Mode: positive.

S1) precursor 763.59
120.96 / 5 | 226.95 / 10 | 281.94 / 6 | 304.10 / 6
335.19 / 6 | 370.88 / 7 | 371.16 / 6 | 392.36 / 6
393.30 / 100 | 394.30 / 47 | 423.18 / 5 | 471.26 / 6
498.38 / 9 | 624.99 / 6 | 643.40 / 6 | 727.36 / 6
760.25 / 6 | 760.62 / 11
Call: Best ion formula, uncertain: C41H84N2O8P+. This scan alone may not settle the call. RT 17.6 min.

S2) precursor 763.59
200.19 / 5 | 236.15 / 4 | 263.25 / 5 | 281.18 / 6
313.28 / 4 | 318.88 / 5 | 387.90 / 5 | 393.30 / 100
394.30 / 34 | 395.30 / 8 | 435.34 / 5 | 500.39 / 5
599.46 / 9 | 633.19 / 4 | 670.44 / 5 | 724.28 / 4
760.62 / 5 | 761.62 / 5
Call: Best ion formula, uncertain: C41H84N2O8P+. This scan alone may not settle the call. RT 17.6 min.

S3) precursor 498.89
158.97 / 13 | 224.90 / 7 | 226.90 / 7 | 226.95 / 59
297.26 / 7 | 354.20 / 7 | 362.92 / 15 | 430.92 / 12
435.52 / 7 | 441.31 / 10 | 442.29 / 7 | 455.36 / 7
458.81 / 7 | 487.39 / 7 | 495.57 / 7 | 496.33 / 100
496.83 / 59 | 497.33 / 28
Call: Likely inorganic or metal-containing ion. This scan alone may not settle the call. Confidence 0.60. RT 19.9 min.

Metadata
Organism or sample type: Peltigera hymenina (lichen)
Mass spectrometer: maXis
Preparation in this study: Lichen surface scraped with a needle, extracted with organic solvent (50:50 acetonitrile/water), analysed by UHPLC on a C18 column with Maxis Q-TOF, positive ESI, data-dependent MS/MS.
Material: lichen surface scrape
Extract: 50:50 acetonitrile/water
Method: UHPLC C18, Maxis Q-TOF, positive ESI
Data set: Peltigera sp Lichen Average Surface Scrape
MassIVE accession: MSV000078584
